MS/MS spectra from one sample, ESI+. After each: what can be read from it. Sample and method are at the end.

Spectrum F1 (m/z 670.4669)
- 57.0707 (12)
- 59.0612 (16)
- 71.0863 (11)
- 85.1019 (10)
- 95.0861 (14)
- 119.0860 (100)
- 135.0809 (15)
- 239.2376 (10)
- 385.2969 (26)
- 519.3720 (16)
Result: Likely formula C40H60O7 ([M+NH4]+, ion C40H64NO7+). It comes off at 8.4 min.
Assigned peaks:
  57.0707 C4H9+
  71.0863 C5H11+
  85.1019 C6H13+
  95.0861 C7H11+
  119.0860 C9H11+
  135.0809 C9H11O+
  239.2376 C16H31O+
  385.2969 C22H41O5+
  519.3720 C31H51O6+

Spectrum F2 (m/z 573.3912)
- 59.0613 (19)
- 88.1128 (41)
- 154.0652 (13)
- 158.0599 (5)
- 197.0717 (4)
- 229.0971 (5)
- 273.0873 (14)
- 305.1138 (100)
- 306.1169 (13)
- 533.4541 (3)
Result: Low-mass fragments fit 88.1128 C5H14N+, 59.0613 C2H7N2+. Tentative formulas, best first: C33H53N2O6+ 0.13. It comes off at 8.0 min.

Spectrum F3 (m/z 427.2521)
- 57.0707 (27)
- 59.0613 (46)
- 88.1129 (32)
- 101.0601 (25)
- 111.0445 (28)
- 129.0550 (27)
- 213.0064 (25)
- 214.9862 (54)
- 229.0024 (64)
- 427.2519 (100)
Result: Low-mass fragments fit 88.1129 C5H14N+, 59.0613 C2H7N2+, 57.0707 C4H9+. It comes off at 7.9 min.

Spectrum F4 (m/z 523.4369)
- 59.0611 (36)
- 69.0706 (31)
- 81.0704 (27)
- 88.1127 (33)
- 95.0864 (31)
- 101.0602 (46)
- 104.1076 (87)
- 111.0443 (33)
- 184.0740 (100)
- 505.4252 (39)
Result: Low-mass fragments fit 104.1076 C5H14NO+, 95.0864 C7H11+, 88.1127 C5H14N+, 81.0704 C6H9+, 69.0706 C5H9+, 59.0611 C2H7N2+. Commonly read as 104.1076 (choline), though other structures fit. It comes off at 8.0 min.

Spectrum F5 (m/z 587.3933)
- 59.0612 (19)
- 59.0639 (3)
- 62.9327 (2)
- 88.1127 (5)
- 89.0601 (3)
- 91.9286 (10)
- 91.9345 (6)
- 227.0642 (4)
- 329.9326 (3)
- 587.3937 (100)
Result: Tentative composition C33H56NaO7+. This ion alone may not settle the call. It comes off at 8.2 min.

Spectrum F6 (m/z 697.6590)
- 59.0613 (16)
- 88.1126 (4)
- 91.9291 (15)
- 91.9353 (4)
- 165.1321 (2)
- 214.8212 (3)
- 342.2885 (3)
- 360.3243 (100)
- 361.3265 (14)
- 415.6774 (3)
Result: Tentative composition C44H86N2NaO2+. It comes off at 8.3 min.
Assigned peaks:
  59.0613 C2H7N2+
  88.1126 C5H14N+
  360.3243 C22H43NNaO+

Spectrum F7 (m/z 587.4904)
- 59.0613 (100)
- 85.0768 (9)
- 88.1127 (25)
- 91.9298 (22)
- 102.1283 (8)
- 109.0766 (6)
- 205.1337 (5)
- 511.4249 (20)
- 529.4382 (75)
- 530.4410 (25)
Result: Low-mass fragments fit 109.0766 C6H9N2+, 102.1283 C6H16N+, 88.1127 C5H14N+, 85.0768 C4H9N2+, 59.0613 C2H7N2+. Tentative formulas, best first: C35H63N4O3+ 0.12. It comes off at 7.9 min.

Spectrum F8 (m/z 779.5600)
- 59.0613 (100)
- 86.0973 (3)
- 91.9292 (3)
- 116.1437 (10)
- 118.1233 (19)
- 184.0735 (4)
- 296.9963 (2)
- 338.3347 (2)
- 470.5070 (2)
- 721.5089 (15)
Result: Low-mass fragments fit 118.1233 C6H16NO+, 116.1437 C7H18N+, 59.0613 C2H7N2+. It comes off at 8.3 min.

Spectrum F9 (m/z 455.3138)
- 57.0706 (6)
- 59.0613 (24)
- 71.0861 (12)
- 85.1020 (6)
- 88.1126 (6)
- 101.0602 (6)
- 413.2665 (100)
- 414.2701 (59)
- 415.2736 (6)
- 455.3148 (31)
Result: Tentative composition C27H44NaO4+. It comes off at 8.1 min.
Ranked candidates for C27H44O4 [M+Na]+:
  1-O-hexadecyl 2-O-propan-2-yl benzene-1,2-dicarboxylate, CCCCCCCCCCCCCCCCOC(=O)c1ccccc1C(=O)OC(C)C (0.29)
  other (0.71)
Assigned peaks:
  57.0706 C4H9+
  71.0861 C5H11+
  85.1020 C6H13+
  101.0602 C5H9O2+
  413.2665 C24H38NaO4+
  455.3148 C27H44NaO4+ (precursor)

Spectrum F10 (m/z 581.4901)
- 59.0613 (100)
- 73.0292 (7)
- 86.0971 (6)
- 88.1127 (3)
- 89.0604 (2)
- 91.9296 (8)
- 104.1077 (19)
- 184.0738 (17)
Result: Low-mass fragments fit 104.1077 C5H14NO+, 86.0971 C5H12N+, 73.0292 C3H5O2+, 59.0613 C2H7N2+. Commonly read as 104.1077 (choline), though other structures fit. Tentative formulas, best first: C34H65N2O5+ 0.31. It comes off at 8.0 min.

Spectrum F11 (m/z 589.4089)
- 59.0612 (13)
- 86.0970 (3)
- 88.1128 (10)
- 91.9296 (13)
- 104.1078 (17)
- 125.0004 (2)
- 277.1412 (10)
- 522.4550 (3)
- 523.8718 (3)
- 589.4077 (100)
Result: Low-mass fragments fit 104.1078 C5H14NO+, 88.1128 C5H14N+, 86.0970 C5H12N+, 59.0612 C2H7N2+. Commonly read as 104.1078 (choline), 86.0970 (leucine or isoleucine immonium), though other structures fit. It comes off at 7.8 min.

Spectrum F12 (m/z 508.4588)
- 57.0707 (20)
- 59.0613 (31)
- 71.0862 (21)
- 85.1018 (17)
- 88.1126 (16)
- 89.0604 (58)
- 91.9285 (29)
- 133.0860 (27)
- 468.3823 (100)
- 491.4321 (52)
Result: Likely formula C28H58O6 ([M+NH4]+, ion C28H62NO6+). It comes off at 8.2 min.
Ranked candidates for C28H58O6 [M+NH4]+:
  2-[2-[2-[2-(2-octadecoxyethoxy)ethoxy]ethoxy]ethoxy]ethanol, CCCCCCCCCCCCCCCCCCOCCOCCOCCOCCOCCO (0.49)
  other (0.51)
Assigned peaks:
  57.0707 C4H9+
  71.0862 C5H11+
  85.1018 C6H13+
  491.4321 C28H59O6+

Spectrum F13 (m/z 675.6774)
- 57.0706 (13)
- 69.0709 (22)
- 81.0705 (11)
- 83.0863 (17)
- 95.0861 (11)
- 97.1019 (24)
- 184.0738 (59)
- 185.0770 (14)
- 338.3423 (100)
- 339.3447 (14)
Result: Possibly a dimer of the ion at 338.3423. Low-mass fragments fit 97.1019 C7H13+, 95.0861 C7H11+, 83.0863 C6H11+, 81.0705 C6H9+, 69.0709 C5H9+, 57.0706 C4H9+. It comes off at 8.3 min.

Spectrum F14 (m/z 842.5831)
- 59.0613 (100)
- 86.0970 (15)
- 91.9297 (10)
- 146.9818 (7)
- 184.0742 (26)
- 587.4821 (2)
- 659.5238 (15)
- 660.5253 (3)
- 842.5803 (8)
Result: Low-mass fragments fit 86.0970 C5H12N+, 59.0613 C2H7N2+. It comes off at 8.4 min.

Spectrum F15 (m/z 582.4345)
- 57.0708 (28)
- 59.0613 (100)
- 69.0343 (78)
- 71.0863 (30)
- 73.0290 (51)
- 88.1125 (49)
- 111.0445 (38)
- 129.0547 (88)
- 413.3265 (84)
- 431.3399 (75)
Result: Tentative composition C33H60NO7+. It comes off at 8.2 min.
Assigned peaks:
  57.0708 C4H9+
  69.0343 C4H5O+
  71.0863 C5H11+
  73.0290 C3H5O2+
  111.0445 C6H7O2+
  129.0547 C6H9O3+
  413.3265 C24H45O5+
  431.3399 C24H47O6+

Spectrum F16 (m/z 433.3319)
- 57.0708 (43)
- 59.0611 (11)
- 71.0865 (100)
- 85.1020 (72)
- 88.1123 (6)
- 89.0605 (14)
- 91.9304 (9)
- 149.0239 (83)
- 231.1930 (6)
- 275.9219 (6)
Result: Likely formula C27H44O4 ([M+H]+, ion C27H45O4+). Likely class: Benzene and substituted derivatives. It comes off at 8.3 min.
Ranked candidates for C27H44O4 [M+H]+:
  CC(C)CCCCCCCOC(=O)c1ccccc1C(=O)OCCCCCCC(C)C (0.14)
  2-O-decyl 1-O-nonyl benzene-1,2-dicarboxylate, CCCCCCCCCCOC(=O)c1ccccc1C(=O)OCCCCCCCCC (0.09)
  other (0.77)
Assigned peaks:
  57.0708 C4H9+
  71.0865 C5H11+
  85.1020 C6H13+
  149.0239 C8H5O3+

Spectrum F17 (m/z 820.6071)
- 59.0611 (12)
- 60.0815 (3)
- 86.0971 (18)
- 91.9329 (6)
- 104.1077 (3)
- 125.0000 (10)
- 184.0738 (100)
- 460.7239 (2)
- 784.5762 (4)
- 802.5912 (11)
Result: Low-mass fragments fit 86.0971 C5H12N+, 59.0611 C2H7N2+. It comes off at 8.0 min.

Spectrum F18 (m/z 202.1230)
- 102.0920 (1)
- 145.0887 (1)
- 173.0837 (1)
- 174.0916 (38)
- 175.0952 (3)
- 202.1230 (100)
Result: [M+H]+ of C13H15NO; best candidate, uncertain: 6-ethoxy-2,4-dimethylquinoline, CCOc1ccc2nc(C)cc(C)c2c1. It comes off at 8.4 min.
Ranked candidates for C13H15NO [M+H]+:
  6-ethoxy-2,4-dimethylquinoline, CCOc1ccc2nc(C)cc(C)c2c1 (0.67)
  other (0.33)
Assigned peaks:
  174.0916 C11H12NO+
  202.1230 C13H16NO+ (precursor)

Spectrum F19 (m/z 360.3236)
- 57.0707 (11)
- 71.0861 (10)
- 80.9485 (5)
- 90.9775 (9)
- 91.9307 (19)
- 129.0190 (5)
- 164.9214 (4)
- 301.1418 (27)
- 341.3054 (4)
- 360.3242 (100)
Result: Ion formula C22H43NNaO+; adduct and structure open. This ion alone may not settle the call. It comes off at 8.2 min.

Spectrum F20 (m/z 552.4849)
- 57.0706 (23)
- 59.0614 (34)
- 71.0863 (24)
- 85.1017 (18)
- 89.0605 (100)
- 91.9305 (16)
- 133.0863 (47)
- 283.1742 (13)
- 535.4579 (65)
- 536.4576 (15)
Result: Tentatively CCCCCCCCCCCCCCCCCCOCCOCCOCCOCCOCCOCCO or a related isomer (C30H62O7, [M+NH4]+). Likely class: Organooxygen compounds. It comes off at 7.9 min.
Ranked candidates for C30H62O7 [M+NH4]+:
  CCCCCCCCCCCCCCCCCCOCCOCCOCCOCCOCCOCCO (0.64)
  other (0.36)
Assigned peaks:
  57.0706 C4H9+
  71.0863 C5H11+
  85.1017 C6H13+
  535.4579 C30H63O7+
  536.4576 C29H62NO7+

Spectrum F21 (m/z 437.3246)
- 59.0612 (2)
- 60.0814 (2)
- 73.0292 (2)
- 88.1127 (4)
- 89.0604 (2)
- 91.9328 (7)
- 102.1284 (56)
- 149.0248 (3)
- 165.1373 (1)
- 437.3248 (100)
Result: Low-mass fragments fit 102.1284 C6H16N+, 88.1127 C5H14N+. It comes off at 7.8 min.

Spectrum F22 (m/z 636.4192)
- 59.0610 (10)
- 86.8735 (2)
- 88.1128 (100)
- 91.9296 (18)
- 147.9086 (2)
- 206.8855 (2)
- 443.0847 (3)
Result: Low-mass fragments fit 88.1128 C5H14N+, 59.0610 C2H7N2+. It comes off at 8.2 min.

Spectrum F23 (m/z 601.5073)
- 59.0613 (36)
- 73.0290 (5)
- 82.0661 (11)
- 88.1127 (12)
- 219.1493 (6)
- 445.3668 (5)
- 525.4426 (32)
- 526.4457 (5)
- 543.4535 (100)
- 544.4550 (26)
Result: Low-mass fragments fit 88.1127 C5H14N+, 82.0661 C5H8N+, 59.0613 C2H7N2+. It comes off at 8.1 min.

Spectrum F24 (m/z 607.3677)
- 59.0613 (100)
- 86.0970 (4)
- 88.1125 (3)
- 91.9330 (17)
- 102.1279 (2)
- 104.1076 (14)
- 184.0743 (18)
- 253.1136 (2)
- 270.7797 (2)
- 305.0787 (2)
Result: Low-mass fragments fit 104.1076 C5H14NO+, 59.0613 C2H7N2+. It comes off at 8.1 min.

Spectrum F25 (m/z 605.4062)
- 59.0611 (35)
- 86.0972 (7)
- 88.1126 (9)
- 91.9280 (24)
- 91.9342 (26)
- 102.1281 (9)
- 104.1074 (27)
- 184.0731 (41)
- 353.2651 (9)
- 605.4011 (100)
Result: Low-mass fragments fit 104.1074 C5H14NO+, 102.1281 C6H16N+, 88.1126 C5H14N+, 86.0972 C5H12N+, 59.0611 C2H7N2+. Commonly read as 104.1074 (choline), though other structures fit. It comes off at 7.9 min.

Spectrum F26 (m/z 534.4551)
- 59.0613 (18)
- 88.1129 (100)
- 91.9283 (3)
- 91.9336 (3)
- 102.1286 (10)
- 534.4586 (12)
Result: Low-mass fragments fit 102.1286 C6H16N+, 88.1129 C5H14N+, 59.0613 C2H7N2+. It comes off at 8.1 min.

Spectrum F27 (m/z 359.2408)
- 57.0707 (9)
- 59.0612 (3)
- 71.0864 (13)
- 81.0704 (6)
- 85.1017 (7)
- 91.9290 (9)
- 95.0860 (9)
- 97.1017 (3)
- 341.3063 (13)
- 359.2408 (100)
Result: Likely formula C17H36O6 ([M+Na]+, ion C17H36NaO6+). Likely class: Organooxygen compounds. This ion alone may not settle the call. It comes off at 8.1 min.
Assigned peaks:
  57.0707 C4H9+
  71.0864 C5H11+
  81.0704 C6H9+
  85.1017 C6H13+
  95.0860 C7H11+
  97.1017 C7H13+
  359.2408 C17H36NaO6+ (precursor)

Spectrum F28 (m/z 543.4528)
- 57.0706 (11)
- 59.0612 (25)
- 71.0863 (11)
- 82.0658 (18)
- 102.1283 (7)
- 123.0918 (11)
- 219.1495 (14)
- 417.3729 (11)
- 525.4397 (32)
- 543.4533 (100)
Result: Low-mass fragments fit 102.1283 C6H16N+, 82.0658 C5H8N+, 71.0863 C5H11+, 59.0612 C2H7N2+, 57.0706 C4H9+. It comes off at 8.1 min.

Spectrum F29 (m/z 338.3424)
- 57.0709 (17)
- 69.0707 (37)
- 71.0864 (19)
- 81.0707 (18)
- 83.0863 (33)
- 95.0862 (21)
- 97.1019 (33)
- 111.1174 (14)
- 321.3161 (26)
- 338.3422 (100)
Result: Likely formula C22H43NO ([M+H]+, ion C22H44NO+). Likely class: Fatty Acyls. It comes off at 8.3 min.
Assigned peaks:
  57.0709 C4H9+
  69.0707 C5H9+
  71.0864 C5H11+
  81.0707 C6H9+
  83.0863 C6H11+
  95.0862 C7H11+
  97.1019 C7H13+
  111.1174 C8H15+
  321.3161 C22H41O+
  338.3422 C22H44NO+ (precursor)

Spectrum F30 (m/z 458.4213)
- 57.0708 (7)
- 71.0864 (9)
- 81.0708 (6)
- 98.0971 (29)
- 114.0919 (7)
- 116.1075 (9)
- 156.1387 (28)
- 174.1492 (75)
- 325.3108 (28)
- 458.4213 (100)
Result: Likely formula C27H55NO4 ([M+H]+, ion C27H56NO4+). Likely class: Fatty Acyls. It comes off at 8.0 min.
Ranked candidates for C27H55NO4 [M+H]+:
  CCCCCCCCCCCCCCCCCC(=O)OC(C)CN(CC(C)O)CC(C)O (in silico) (0.10)
  other (0.90)
Assigned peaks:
  57.0708 C4H9+
  71.0864 C5H11+
  81.0708 C6H9+
  98.0971 C6H12N+
  114.0919 C6H12NO+
  116.1075 C6H14NO+
  156.1387 C9H18NO+
  174.1492 C9H20NO2+
  325.3108 C21H41O2+
  458.4213 C27H56NO4+ (precursor)

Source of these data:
Species: Homo sapiens
Mass spectrometer: Q-Exactive
Preparation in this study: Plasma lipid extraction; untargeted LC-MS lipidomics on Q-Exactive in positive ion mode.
Material: plasma
Method: positive mode LC-MS, Q-Exactive
Clinical group: normal control
Project: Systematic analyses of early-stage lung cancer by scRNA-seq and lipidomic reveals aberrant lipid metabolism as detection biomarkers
